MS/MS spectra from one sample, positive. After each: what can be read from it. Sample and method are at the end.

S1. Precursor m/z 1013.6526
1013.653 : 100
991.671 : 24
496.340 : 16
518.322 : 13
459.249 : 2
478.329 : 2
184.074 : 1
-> Tentative composition C48H100N2NaO14P2+. (p = 0.75). Observed at 1.6 min.

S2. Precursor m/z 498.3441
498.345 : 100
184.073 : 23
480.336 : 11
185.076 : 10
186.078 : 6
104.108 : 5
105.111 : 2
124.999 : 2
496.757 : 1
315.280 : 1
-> Neutral losses: H2O to 480.336. Low-mass fragments fit 104.108 C5H14NO+. Observed at 1.6 min.

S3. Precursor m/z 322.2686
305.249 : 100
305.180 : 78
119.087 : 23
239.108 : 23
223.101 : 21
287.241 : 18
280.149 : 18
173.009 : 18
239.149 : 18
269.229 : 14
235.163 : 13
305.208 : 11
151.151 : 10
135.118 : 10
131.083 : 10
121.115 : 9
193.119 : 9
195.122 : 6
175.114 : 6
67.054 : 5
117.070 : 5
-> Low-mass fragments fit 67.054 C5H7+. Observed at 1.8 min.

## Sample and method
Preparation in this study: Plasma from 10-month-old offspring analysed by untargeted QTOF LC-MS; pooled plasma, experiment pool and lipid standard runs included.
Run type: pooled QC
Data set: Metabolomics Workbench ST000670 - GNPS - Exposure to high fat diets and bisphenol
